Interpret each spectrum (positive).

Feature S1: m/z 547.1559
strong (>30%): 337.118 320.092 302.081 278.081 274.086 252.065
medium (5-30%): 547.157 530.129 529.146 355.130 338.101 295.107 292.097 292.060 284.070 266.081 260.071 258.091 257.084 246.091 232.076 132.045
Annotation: Ranked ion formulas (unconfirmed): C25H27N2O12+ (score 0.69, explains 96%); C17H31N4O14S+ (score 0.18, explains 100%). If C25H27N2O12+: main product ions: 530.129 C25H24NO12+, 529.146 C25H25N2O11+, 355.130 C19H19N2O5+, 338.101 C19H16NO5+, 337.118 C19H17N2O4+, 320.092 C19H14NO4+, 302.081 C19H12NO3+, 295.107 C17H15N2O3+, 292.097 C18H14NO3+, 292.060 C17H10NO4+, 278.081 C17H12NO3+, 274.086 C18H12NO2+, 266.081 C16H12NO3+, 260.071 C17H10NO2+, 258.091 C18H12NO+, 252.065 C15H10NO3+, 246.091 C17H12NO+, 232.076 C16H10NO+, 132.045 C8H6NO+. It comes off at 2.4 min.

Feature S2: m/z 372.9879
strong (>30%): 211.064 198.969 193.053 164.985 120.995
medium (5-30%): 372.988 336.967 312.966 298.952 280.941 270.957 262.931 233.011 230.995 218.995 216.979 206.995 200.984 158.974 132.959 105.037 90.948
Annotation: Neutral losses: 2 H2O to 336.967, C2H4O2 to 312.966. It comes off at 5.3 min.

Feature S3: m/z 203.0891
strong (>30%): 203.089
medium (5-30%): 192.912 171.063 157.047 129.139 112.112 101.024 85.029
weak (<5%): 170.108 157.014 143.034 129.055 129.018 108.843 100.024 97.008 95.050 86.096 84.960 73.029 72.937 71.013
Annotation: Neutral losses: CH4O to 171.063, C2H6O to 157.047. Fragments with one fitting formula: 143.034 C6H7O4+, 129.055 C6H9O3+, 129.018 C5H5O4+. It comes off at 5.5 min.

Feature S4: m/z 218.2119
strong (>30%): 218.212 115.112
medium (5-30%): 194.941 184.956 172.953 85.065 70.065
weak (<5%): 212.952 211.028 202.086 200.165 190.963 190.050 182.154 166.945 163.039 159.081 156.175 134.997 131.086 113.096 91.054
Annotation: Ion formula probably C12H28NO2+. It comes off at 7.7 min.
Ranked candidates for C12H24O2 [M+NH4]+: Ethyl decanoate, CCCCCCCCCC(=O)OCC (0.07); Methyl undecanoate, CCCCCCCCCCC(=O)OC (0.03); not listed (0.90)
Fragment ions: 70.065 C4H8N+; 85.065 C5H9O+; 113.096 C7H13O+; 115.112 C7H15O+; 156.175 C10H22N+ (loss of C2H6O2); 218.212 precursor

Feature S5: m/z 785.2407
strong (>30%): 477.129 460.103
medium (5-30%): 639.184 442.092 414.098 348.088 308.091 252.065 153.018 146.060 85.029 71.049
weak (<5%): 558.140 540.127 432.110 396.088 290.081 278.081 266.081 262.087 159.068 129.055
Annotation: Fragments with one fitting formula: 85.029 C4H5O2+, 71.049 C4H7O+. It comes off at 7.8 min.

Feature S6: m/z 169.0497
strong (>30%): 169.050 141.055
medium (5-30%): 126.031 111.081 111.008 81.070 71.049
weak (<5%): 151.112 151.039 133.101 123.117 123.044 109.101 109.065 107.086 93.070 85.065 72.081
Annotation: Tentatively 2,6-Dimethoxyquinone, COC1=CC(=O)C=C(OC)C1=O (C8H8O4, [M+H]+). Likely class: Organooxygen compounds. It comes off at 8.2 min.
Ranked candidates for C8H8O4 [M+H]+: 2,6-Dimethoxyquinone, COC1=CC(=O)C=C(OC)C1=O (0.66); 2,5-Dimethoxy-1,4-benzoquinone, COC1=CC(=O)C(OC)=CC1=O (0.08); 4,5-dimethoxycyclohexa-3,5-diene-1,2-dione, COC1=CC(=O)C(=O)C=C1OC (0.07); 3,5-dimethoxycyclohexa-3,5-diene-1,2-dione, COC1=CC(=O)C(=O)C(OC)=C1 (0.03); not listed (0.16)
Fragment ions: 71.049 C4H7O+ (loss of C4H2O3); 81.070 C6H9+ (loss of C2O4); 85.065 C5H9O+ (loss of C3O3); 111.008 C5H3O3+ (loss of C3H6O); 126.031 C6H6O3+•; 141.055 C7H9O3+ (loss of CO); 169.050 precursor

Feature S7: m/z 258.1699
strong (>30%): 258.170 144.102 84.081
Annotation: Likely formula C13H23NO4 ([M+H]+, ion C13H24NO4+). It comes off at 8.2 min.
Fragment ions: 84.081 C5H10N+; 144.102 C7H14NO2+; 258.170 precursor

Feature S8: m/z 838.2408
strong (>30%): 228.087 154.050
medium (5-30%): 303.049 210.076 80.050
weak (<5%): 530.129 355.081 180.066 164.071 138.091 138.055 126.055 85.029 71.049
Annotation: Fragments with one fitting formula: 154.050 C7H8NO3+, 80.050 C5H6N+. It comes off at 8.3 min.

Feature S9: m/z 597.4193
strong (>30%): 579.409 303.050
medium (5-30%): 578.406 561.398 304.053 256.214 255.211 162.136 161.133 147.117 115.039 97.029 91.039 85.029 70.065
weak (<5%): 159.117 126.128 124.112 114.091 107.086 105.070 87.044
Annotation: Ion formula probably C33H58NO8+. What was isolated is the M+1 isotope of that ion. It comes off at 8.4 min.

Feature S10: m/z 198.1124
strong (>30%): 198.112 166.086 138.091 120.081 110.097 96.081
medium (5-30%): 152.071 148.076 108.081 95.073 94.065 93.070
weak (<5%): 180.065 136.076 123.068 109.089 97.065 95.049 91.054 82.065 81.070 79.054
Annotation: Likely formula C10H15NO3 ([M+H]+, ion C10H16NO3+). It comes off at 8.4 min.
Fragment ions: 81.070 C6H9+; 91.054 C7H7+; 93.070 C7H9+; 94.065 C6H8N+; 96.081 C6H10N+; 97.065 C6H9O+; 108.081 C7H10N+ (loss of C3H6O3); 110.097 C7H12N+ (loss of C3H4O3); 120.081 C8H10N+ (loss of C2H6O3); 136.076 C8H10NO+ (loss of C2H6O2); 138.091 C8H12NO+ (loss of C2H4O2); 148.076 C9H10NO+ (loss of CH6O2); 152.071 C8H10NO2+ (loss of C2H6O); 166.086 C9H12NO2+ (loss of CH4O); 198.112 precursor

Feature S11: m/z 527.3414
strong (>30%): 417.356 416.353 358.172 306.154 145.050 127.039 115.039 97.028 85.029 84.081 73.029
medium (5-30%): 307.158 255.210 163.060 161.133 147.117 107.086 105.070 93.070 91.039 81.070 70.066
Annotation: Fragments with one fitting formula: 163.060 C6H11O5+, 161.133 C12H17+, 147.117 C11H15+, 145.050 C6H9O4+, 127.039 C6H7O3+, 115.039 C5H7O3+, 107.086 C8H11+, 105.070 C8H9+, 97.028 C5H5O2+, 93.070 C7H9+, 91.039 C3H7O3+, 85.029 C4H5O2+, 84.081 C5H10N+, 81.070 C6H9+, 73.029 C3H5O2+, 70.066 C4H8N+. It comes off at 8.6 min.

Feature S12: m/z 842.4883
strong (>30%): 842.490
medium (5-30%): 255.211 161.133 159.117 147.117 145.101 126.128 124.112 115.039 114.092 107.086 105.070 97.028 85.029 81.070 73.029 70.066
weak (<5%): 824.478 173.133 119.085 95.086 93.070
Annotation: Likely formula C43H71NO15 ([M+H]+, ion C43H72NO15+). It comes off at 8.6 min.
Ranked candidates for C43H71NO15 [M+H]+: CC1CCC2(NC1)OC1CC3C4CCC5CC(OC6OC(CO)C(O)C(OC7OCC(O)C(O)C7O)C6OC6OCC(O)C(O)C6O)CCC5(C)C4CCC3(C)C1C2C (0.22); not listed (0.78)
Fragment ions: 70.066 C4H8N+; 73.029 C3H5O2+; 81.070 C6H9+; 85.029 C4H5O2+; 93.070 C7H9+; 95.086 C7H11+; 97.028 C5H5O2+; 105.070 C8H9+; 107.086 C8H11+; 114.092 C6H12NO+; 115.039 C5H7O3+; 119.085 C9H11+; 124.112 C8H14N+; 126.128 C8H16N+; 145.101 C11H13+; 147.117 C11H15+; 159.117 C12H15+; 161.133 C12H17+; 173.133 C13H17+; 255.211 C19H27+; 824.478 C43H70NO14+ (loss of H2O); 842.490 precursor

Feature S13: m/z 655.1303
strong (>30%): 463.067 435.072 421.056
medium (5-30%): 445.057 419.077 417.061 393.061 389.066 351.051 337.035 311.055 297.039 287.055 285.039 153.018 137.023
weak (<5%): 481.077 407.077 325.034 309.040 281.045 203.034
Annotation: Likely formula C31H26O16 ([M+H]+, ion C31H27O16+). It comes off at 8.7 min.
Ranked candidates for C31H26O16 [M+H]+: O=C(C=Cc1ccc2c(c1)OC1(O)C(=O)c3c(O)cc(O)cc3OC1(c1ccc(O)c(O)c1)O2)OC1CC(O)(C(=O)O)CC(O)C1O (0.08); O=C(C=Cc1ccc2c(c1)OC1(c3ccc(O)c(O)c3)Oc3cc(O)cc(O)c3C(=O)C1(O)O2)OC1CC(O)(C(=O)O)CC(O)C1O (0.07); not listed (0.85)
Fragment ions: 137.023 C7H5O3+; 153.018 C7H5O4+; 203.034 C11H7O4+; 281.045 C16H9O5+; 285.039 C15H9O6+; 287.055 C15H11O6+; 297.039 C16H9O6+; 309.040 C17H9O6+; 311.055 C17H11O6+; 325.034 C17H9O7+; 351.051 C19H11O7+; 389.066 C22H13O7+; 393.061 C21H13O8+; 407.077 C22H15O8+; 417.061 C23H13O8+; 419.077 C23H15O8+; 421.056 C22H13O9+; 435.072 C23H15O9+; 445.057 C24H13O9+; 463.067 C24H15O10+; 481.077 C24H17O11+

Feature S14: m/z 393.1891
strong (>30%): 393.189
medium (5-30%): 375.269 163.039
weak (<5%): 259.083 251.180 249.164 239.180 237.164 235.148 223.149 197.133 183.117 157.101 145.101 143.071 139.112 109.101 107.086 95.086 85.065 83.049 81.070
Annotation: Fragments with one fitting formula: 157.101 C12H13+, 145.101 C11H13+, 143.071 C7H11O3+, 139.112 C9H15O+, 109.101 C8H13+, 107.086 C8H11+, 95.086 C7H11+, 85.065 C5H9O+, 83.049 C5H7O+, 81.070 C6H9+. It comes off at 8.9 min.

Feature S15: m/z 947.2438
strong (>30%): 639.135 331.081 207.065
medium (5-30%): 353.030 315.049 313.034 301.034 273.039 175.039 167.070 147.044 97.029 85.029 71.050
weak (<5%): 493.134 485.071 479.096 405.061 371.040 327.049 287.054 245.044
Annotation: Ion formula probably C43H47O24+. It comes off at 9.0 min.
Fragment ions: 71.050 C4H7O+; 85.029 C4H5O2+; 97.029 C5H5O2+; 147.044 C9H7O2+; 167.070 C9H11O3+; 175.039 C10H7O3+; 207.065 C11H11O4+; 245.044 C13H9O5+; 273.039 C14H9O6+; 287.054 C15H11O6+; 301.034 C15H9O7+; 313.034 C16H9O7+; 315.049 C16H11O7+; 327.049 C17H11O7+; 331.081 C17H15O7+; 371.040 C18H11O9+; 405.061 C22H13O8+; 479.096 C25H19O10+; 485.071 C23H17O12+; 493.134 C23H25O12+; 639.135 C31H27O15+

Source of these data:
Sample origin: Solanum lycopersicum
MS platform: Q Exactive
Study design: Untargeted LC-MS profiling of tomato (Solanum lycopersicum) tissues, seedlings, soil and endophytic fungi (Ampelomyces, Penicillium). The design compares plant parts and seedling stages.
Time: 2 days post planting
Method: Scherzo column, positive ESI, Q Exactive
Material: Seedling
Extract: methanol-water (1:1)
Title: Tomato Endophyte Positive Mode
